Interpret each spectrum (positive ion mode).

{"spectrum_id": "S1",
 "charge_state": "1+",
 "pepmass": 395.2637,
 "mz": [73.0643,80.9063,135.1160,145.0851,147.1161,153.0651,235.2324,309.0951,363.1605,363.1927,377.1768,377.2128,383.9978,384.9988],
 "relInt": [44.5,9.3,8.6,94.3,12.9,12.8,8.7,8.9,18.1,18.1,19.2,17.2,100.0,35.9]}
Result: Tentative composition C19H39O8+. A better scan would help confirm this. tR 424 s.

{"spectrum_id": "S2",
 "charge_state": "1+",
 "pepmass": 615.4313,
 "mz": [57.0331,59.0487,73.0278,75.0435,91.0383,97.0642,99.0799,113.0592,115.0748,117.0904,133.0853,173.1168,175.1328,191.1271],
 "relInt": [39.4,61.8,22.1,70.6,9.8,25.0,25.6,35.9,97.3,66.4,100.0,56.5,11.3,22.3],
 "annotation": ["C3H5O+","C3H7O+","C3H5O2+","C3H7O2+","C3H7O3+","C6H9O+","C6H11O+","C6H9O2+","C6H11O2+","C6H13O2+","","C9H17O3+","C9H19O3+","C9H19O4+"]}
Result: Tentatively CC(O)COC(C)COC(C)COC(COCC(C)OCC(C)OC(C)CO)COCC(C)OCC(C)OC(C)CO or a related isomer (C30H62O12, [M+H]+). Estimated probability 0.52. tR 422 s.
Candidates for C30H62O12 [M+H]+, with the chance of each: CC(O)COC(C)COC(C)COCC(COCC(C)OCC(C)OCC(C)O)OCC(C)OCC(C)OCC(C)O: 7%; CC(CO)OCC(C)OCC(C)OCC(C)OCC(C)OCC(C)OCC(C)OCC(C)OCC(C)OCC(O)CO (in silico): 5%; COCCOCC(O)COC(C)COC(C)COC(C)COC(C)COC(C)COC(C)COC(C)COC(C)CO: 4%; CC(O)COC(C)COC(C)COC(COCC(C)OCC(C)OC(C)CO)COCC(C)OCC(C)OC(C)CO: 3%; other: 81%

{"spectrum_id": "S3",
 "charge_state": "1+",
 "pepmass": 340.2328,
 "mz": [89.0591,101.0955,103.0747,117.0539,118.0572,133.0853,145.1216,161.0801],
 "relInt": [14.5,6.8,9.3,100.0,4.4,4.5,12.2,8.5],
 "annotation": ["C4H9O2+","C6H13O+ (*CCOCCCC)","C5H11O2+","C5H9O3+ (*CCOCC(=O)OC)","","","C8H17O2+ (*CCOCCOCCCC)","C7H13O4+ (*CCOCCOCC(=O)OC)"]}
Result: Likely CCCCOCCOCCOCCOCCOCC(=O)OC (C15H30O7, [M+NH4]+). Likely class: Carboxylic acids and derivatives. Estimated probability 0.73. tR 392 s.
Candidates for C15H30O7 [M+NH4]+, with the chance of each: CCCCOCCOCCOCCOCCOCC(=O)OC: 73%; other: 27%

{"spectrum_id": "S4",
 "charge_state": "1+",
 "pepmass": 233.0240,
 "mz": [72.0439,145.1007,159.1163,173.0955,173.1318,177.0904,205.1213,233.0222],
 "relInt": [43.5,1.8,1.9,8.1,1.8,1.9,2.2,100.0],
 "annotation": ["C3H6NO+ (C6H5Cl2N lost)","","","","","","","C9H11Cl2N2O+ precursor"]}
Result: Likely Diuron, CN(C)C(=O)Nc1ccc(Cl)c(Cl)c1 (C9H10Cl2N2O, [M+H]+). Estimated probability 0.87. tR 419 s.
Candidates for C9H10Cl2N2O [M+H]+, with the chance of each: Diuron, CN(C)C(=O)Nc1ccc(Cl)c(Cl)c1: 87%; other: 13%

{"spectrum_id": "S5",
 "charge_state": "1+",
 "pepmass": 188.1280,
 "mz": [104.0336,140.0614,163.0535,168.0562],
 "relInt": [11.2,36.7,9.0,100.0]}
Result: Tentative composition C9H18NO3+. A better scan would help confirm this. tR 357 s.

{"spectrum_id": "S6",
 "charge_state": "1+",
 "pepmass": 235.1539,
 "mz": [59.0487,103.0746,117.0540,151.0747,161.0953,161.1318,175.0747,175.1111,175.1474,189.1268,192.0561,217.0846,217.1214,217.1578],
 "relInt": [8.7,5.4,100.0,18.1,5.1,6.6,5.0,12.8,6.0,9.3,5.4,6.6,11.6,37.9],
 "annotation": ["C3H7O+ (C8H16O4 lost)","C5H11O2+ (C6H12O3 lost)","C5H9O3+ (C6H14O2 lost)","C9H11O2+ (C2H12O3 lost)","","","","","","","","","",""]}
Result: Tentatively methyl 2-[2-(2-butoxyethoxy)ethoxy]acetate, CCCCOCCOCCOCC(=O)OC or a related isomer (C11H22O5, [M+H]+). Estimated probability 0.50. tR 376 s.
Candidates for C11H22O5 [M+H]+, with the chance of each: methyl 2-[2-(2-butoxyethoxy)ethoxy]acetate, CCCCOCCOCCOCC(=O)OC: 38%; other: 62%

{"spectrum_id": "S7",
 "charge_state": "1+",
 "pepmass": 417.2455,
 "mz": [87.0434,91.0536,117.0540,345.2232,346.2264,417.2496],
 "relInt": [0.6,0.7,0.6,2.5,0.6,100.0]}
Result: Candidate ion formulas, none certain: C25H37O3S+ (score 0.87, explains 100%). Under C25H37O3S+: fragment formulas: 345.2232 C22H33OS+, 117.0540 C5H9O3+, 91.0536 C7H7+, 87.0434 C4H7O2+. tR 415 s.

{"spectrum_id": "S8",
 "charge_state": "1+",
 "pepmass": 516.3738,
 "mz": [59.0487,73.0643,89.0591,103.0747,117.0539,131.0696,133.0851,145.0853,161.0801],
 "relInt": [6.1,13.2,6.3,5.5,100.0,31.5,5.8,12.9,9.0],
 "annotation": ["C3H7O+","C4H9O+","C4H9O2+","C5H11O2+","C5H9O3+","C6H11O3+","","C7H13O3+","C7H13O4+"]}
Result: Likely formula C24H50O10 ([M+NH4]+, ion C24H54NO10+). Estimated probability 0.86. tR 357 s.

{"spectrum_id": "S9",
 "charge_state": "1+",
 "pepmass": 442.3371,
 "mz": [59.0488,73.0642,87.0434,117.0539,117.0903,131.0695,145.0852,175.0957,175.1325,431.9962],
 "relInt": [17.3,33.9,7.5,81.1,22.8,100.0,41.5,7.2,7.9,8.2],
 "annotation": ["C3H7O+","C4H9O+","C4H7O2+","C5H9O3+","C6H13O2+","C6H11O3+","C7H13O3+","C8H15O4+","C9H19O3+",""]}
Result: [M+NH4]+ of C21H44O8; best candidate, uncertain: PPG (7), CC(O)COC(C)COC(C)COC(C)COC(C)COC(C)COC(C)CO. Estimated probability 0.63. tR 383 s.
Candidates for C21H44O8 [M+NH4]+, with the chance of each: PPG (7), CC(O)COC(C)COC(C)COC(C)COC(C)COC(C)COC(C)CO: 63%; other: 37%

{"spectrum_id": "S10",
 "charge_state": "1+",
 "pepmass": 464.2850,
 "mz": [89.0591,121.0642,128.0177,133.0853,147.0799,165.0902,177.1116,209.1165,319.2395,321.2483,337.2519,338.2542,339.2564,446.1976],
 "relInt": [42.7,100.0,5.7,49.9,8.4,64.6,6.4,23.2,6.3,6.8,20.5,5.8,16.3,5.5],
 "annotation": ["C4H9O2+","C8H9O+","","","C10H11O+","C10H13O2+","C8H17O4+","C12H17O3+","","","","","",""]}
Result: [M+NH4]+ of C22H38O9; best candidate, uncertain: OCCOCCOCCOCCOCCOCCOCCOCCOc1ccccc1. Estimated probability 0.65. tR 367 s.
Candidates for C22H38O9 [M+NH4]+, with the chance of each: OCCOCCOCCOCCOCCOCCOCCOCCOc1ccccc1: 65%; other: 35%

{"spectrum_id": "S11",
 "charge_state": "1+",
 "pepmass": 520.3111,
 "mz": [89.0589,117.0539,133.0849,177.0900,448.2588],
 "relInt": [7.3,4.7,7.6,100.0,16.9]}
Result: By mass alone: 89.0589 C4H9O2+. Candidate ion formulas, none certain: C25H46NO10+ (score 0.28, explains 41%). tR 405 s.

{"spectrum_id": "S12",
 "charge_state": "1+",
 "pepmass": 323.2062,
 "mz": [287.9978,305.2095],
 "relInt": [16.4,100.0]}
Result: Ion formula C15H31O7+; adduct and structure open. Another ion of the same compound would help confirm this. tR 393 s.

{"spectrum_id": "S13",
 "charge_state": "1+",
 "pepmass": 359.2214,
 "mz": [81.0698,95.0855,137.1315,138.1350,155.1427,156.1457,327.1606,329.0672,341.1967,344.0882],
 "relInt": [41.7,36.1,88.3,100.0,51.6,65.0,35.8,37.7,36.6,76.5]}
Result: Tentative composition C22H31O4+. tR 409 s.

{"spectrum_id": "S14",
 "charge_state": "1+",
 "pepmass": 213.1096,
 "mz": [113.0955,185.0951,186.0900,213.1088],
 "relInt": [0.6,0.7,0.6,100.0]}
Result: Ion formula C9H18NaO4+; adduct and structure open. Another ion of the same compound would help confirm this. tR 368 s.

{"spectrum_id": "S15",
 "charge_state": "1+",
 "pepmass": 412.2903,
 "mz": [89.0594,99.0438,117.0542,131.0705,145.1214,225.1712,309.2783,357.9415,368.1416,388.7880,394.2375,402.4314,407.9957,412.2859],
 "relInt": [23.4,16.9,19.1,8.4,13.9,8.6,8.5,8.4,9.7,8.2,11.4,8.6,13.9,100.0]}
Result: Ion formula C19H42NO8+; adduct and structure open. A better scan would help confirm this. tR 399 s.

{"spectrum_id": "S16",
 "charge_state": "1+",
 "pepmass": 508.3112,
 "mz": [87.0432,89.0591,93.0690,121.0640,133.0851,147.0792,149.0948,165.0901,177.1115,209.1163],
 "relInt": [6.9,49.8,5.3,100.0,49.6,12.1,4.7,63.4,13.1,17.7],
 "annotation": ["C4H7O2+","C4H9O2+ (*CCOCCO)","C7H9+","C8H9O+ (*CCOc1ccccc1)","","C10H11O+","C10H13O+","C10H13O2+ (*CCOCCOc1ccccc1)","C8H17O4+ (*CCOCCOCCOCCO)","C12H17O3+ (*CCOCCOCCOc1ccccc1)"]}
Result: Likely OCCOCCOCCOCCOCCOCCOCCOCCOCCOc1ccccc1 (C24H42O10, [M+NH4]+). Estimated probability 0.76. tR 373 s.
Candidates for C24H42O10 [M+NH4]+, with the chance of each: OCCOCCOCCOCCOCCOCCOCCOCCOCCOc1ccccc1: 76%; other: 24%

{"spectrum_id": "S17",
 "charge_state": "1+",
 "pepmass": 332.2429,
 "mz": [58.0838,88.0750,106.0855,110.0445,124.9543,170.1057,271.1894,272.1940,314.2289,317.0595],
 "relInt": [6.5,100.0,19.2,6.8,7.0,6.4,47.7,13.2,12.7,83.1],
 "annotation": ["","C4H10NO+","C4H12NO2+","C2H8NO4+","","","C15H27O4+ (C2H7NO lost)","","",""]}
Result: Likely formula C17H33NO5 ([M+H]+, ion C17H34NO5+). A better scan would help confirm this. Estimated probability 0.92. tR 401 s.
Candidates for C17H33NO5 [M+H]+, with the chance of each: O=C(O)CCCCCCCCCCCC(=O)OCCNCCO (in silico): 15%; other: 85%

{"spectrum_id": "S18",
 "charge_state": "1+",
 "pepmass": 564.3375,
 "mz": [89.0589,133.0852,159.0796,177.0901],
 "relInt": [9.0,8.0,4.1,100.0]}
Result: By mass alone: 89.0589 C4H9O2+. tR 408 s.

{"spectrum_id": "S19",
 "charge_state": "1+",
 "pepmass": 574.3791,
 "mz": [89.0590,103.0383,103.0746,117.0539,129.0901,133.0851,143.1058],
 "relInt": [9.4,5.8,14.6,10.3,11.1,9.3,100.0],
 "annotation": ["C4H9O2+ (*CCOCCO)","C4H7O3+","C5H11O2+","C5H9O3+","C7H13O2+ (*COC(=O)CCCCC)","","C8H15O2+ (*CCOC(=O)CCCCC)"]}
Result: Likely CCCCCC(=O)OCCOCCOCCOCCOCCOCCOCCOCCOCCOCCO (C26H52O12, [M+NH4]+). Estimated probability 0.70. tR 420 s.
Candidates for C26H52O12 [M+NH4]+, with the chance of each: CCCCCC(=O)OCCOCCOCCOCCOCCOCCOCCOCCOCCOCCO: 70%; other: 30%

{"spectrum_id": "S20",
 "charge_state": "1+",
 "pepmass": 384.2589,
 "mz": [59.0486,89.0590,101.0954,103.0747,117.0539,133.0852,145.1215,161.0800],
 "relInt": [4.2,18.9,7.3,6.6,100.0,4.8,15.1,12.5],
 "annotation": ["C3H7O+","C4H9O2+","C6H13O+ (*CCOCCCC)","C5H11O2+","C5H9O3+ (*CCOCC(=O)OC)","","C8H17O2+ (*CCOCCOCCCC)","C7H13O4+ (*CCOCCOCC(=O)OC)"]}
Result: Likely CCCCOCCOCCOCCOCCOCCOCC(=O)OC (C17H34O8, [M+NH4]+). Estimated probability 0.74. tR 397 s.
Candidates for C17H34O8 [M+NH4]+, with the chance of each: CCCCOCCOCCOCCOCCOCCOCC(=O)OC: 74%; other: 26%

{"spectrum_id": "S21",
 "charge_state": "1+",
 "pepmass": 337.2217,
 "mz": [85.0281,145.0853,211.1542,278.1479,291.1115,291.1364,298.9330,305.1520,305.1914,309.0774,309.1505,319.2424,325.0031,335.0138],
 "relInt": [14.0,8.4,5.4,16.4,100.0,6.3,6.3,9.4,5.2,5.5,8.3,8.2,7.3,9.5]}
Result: Neutral losses: C3H9N to 278.1479. By mass alone: 145.0853 C7H13O3+, 85.0281 C4H5O2+. tR 374 s.

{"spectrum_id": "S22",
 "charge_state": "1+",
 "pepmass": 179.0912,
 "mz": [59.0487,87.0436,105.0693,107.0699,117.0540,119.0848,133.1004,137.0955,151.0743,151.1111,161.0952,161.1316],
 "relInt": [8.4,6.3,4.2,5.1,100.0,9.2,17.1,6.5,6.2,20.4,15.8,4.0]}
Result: By mass alone: 117.0540 C5H9O3+, 107.0699 C4H11O3+, 87.0436 C4H7O2+, 59.0487 C3H7O+. Candidate ion formulas, none certain: C7H15O5+ (score 0.24, explains 35%). tR 377 s.

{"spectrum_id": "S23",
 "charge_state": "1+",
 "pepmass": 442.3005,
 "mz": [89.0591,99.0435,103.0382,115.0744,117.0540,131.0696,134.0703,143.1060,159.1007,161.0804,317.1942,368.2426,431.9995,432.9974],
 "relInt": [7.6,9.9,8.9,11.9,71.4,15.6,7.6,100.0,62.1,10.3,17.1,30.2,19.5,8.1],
 "annotation": ["C4H9O2+","C5H7O2+","C4H7O3+","C6H11O2+","C5H9O3+","C6H11O3+","","C8H15O2+","C8H15O3+","C7H13O4+","","","",""]}
Result: Tentative composition C20H44NO9+. Estimated probability 0.51. tR 406 s.

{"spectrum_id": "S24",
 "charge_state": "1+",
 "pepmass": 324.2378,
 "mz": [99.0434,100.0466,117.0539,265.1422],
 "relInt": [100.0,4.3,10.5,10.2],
 "annotation": ["C5H7O2+","","C5H9O3+",""]}
Result: Tentative composition C15H34NO6+. Estimated probability 0.51. tR 385 s.

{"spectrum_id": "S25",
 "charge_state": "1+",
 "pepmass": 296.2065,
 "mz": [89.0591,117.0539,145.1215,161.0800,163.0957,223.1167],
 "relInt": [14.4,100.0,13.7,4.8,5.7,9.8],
 "annotation": ["C4H9O2+","C5H9O3+ (C8H21NO3 lost)","C8H17O2+ (C5H13NO4 lost)","C7H13O4+ (C6H17NO2 lost)","C7H15O4+ (C6H15NO2 lost)","C9H19O6+ (C4H11N lost)"]}
Result: [M+NH4]+ of C13H26O6; best candidate, uncertain: methyl 2-[2-[2-(2-butoxyethoxy)ethoxy]ethoxy]acetate, CCCCOCCOCCOCCOCC(=O)OC. Estimated probability 0.66. tR 386 s.
Candidates for C13H26O6 [M+NH4]+, with the chance of each: methyl 2-[2-[2-(2-butoxyethoxy)ethoxy]ethoxy]acetate, CCCCOCCOCCOCCOCC(=O)OC: 66%; other: 34%

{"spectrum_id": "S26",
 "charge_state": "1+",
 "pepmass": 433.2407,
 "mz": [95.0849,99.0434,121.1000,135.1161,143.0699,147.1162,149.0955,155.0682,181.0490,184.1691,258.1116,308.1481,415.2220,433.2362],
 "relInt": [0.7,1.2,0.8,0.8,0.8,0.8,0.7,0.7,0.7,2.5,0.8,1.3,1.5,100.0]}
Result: Tentative composition C19H38NaO9+. Another ion of the same compound would help confirm this. tR 363 s.

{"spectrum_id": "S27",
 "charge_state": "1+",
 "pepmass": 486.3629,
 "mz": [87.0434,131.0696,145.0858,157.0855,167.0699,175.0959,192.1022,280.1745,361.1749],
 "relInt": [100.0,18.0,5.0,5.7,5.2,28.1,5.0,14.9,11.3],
 "annotation": ["C4H7O2+","C6H11O3+","C7H13O3+","C8H13O3+","C9H11O3+","C8H15O4+","","",""]}
Result: Likely formula C23H48O9 ([M+NH4]+, ion C23H52NO9+). A better scan would help confirm this. Estimated probability 0.92. tR 396 s.

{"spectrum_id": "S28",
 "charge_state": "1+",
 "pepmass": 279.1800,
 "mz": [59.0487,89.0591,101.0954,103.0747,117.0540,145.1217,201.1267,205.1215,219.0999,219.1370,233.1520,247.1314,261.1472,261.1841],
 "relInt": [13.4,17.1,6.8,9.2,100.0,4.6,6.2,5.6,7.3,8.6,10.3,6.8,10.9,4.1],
 "annotation": ["C3H7O+","C4H9O2+ (C9H18O4 lost)","C6H13O+ (C7H14O5 lost)","C5H11O2+ (C8H16O4 lost)","C5H9O3+ (C8H18O3 lost)","C8H17O2+ (C5H10O4 lost)","","","","","","","",""]}
Result: [M+H]+ of C13H26O6; best candidate, uncertain: methyl 2-[2-[2-(2-butoxyethoxy)ethoxy]ethoxy]acetate, CCCCOCCOCCOCCOCC(=O)OC. Estimated probability 0.51. tR 386 s.
Candidates for C13H26O6 [M+H]+, with the chance of each: methyl 2-[2-[2-(2-butoxyethoxy)ethoxy]ethoxy]acetate, CCCCOCCOCCOCCOCC(=O)OC: 51%; CCCCOCCOCCOCCOC(=O)COC (in silico): 3%; other: 46%

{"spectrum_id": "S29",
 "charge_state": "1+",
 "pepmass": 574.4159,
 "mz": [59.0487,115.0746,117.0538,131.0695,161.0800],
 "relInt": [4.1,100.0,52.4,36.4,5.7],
 "annotation": ["C3H7O+","C6H11O2+","C5H9O3+","C6H11O3+","C7H13O4+"]}
Result: Likely formula C27H56O11 ([M+NH4]+, ion C27H60NO11+). Estimated probability 0.80. tR 391 s.

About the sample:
Source given for the study: environmental samples
Mass spectrometer: LTQ Orbitrap Elite
Sample: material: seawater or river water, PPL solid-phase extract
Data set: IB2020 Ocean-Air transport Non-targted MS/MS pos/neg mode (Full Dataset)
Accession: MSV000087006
